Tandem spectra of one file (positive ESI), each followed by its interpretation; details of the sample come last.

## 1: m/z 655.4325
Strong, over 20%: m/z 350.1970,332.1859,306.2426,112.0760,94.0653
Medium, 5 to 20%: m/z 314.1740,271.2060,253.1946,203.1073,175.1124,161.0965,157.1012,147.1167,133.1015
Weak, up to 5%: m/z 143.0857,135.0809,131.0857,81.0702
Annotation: Tentative composition C38H59N2O7+. Estimated probability 0.53. Retention 8.6 min.
Assigned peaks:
- 94.0653 = C6H8N+
- 112.0760 = C6H10NO+
- 133.1015 = C10H13+
- 147.1167 = C11H15+
- 157.1012 = C12H13+
- 161.0965 = C11H13O+
- 175.1124 = C12H15O+
- 203.1073 = C13H15O2+
- 253.1946 = C19H25+
- 271.2060 = C19H27O+
- 306.2426 = C19H32NO2+
- 314.1740 = C19H24NO3+
- 332.1859 = C19H26NO4+
- 350.1970 = C19H28NO5+

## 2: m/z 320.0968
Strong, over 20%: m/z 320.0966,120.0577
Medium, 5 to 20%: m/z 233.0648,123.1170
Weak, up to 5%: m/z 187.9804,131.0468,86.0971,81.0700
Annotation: Small ions: 123.1170 C9H15+, 81.0700 C6H9+. Formula candidates: C12H18NO9+ (score 0.47, explains 85%). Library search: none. Retention 7.6 min.

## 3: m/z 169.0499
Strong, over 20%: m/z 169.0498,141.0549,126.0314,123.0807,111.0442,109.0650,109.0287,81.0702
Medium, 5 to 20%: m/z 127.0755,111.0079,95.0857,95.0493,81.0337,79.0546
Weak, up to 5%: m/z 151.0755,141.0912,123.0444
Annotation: [M+H]+ of C8H8O4; best candidate, uncertain: 2,6-Dimethoxyquinone, COC1=CC(=O)C=C(OC)C1=O. Class: Organooxygen compounds. Estimated probability 0.66. Retention 8.4 min.
Assigned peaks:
- 79.0546 = C6H7+
- 81.0337 = C5H5O+
- 81.0702 = C6H9+
- 95.0493 = C6H7O+
- 109.0287 = C6H5O2+
- 111.0079 = C5H3O3+
- 111.0442 = C6H7O2+
- 123.0444 = C7H7O2+
- 126.0314 = C6H6O3+•
- 141.0549 = C7H9O3+
- 169.0498 = precursor
Structure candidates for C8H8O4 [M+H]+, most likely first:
- 2,6-Dimethoxyquinone, COC1=CC(=O)C=C(OC)C1=O 0.66
- 2,5-Dimethoxy-1,4-benzoquinone, COC1=CC(=O)C(OC)=CC1=O 0.08
- 4,5-dimethoxycyclohexa-3,5-diene-1,2-dione, COC1=CC(=O)C(=O)C=C1OC 0.07
- 3,5-dimethoxycyclohexa-3,5-diene-1,2-dione, COC1=CC(=O)C(=O)C(OC)=C1 0.03
- not listed 0.16

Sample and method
Organism or sample type: Solanum lycopersicum
Acquired on: Q Exactive
Preparation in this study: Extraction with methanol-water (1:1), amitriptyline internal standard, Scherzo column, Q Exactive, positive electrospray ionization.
Extract: moist swab (50% ethanol)
Method: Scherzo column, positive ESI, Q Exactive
Material: Surface
Study: Tomato Endophyte Positive Mode
Accession: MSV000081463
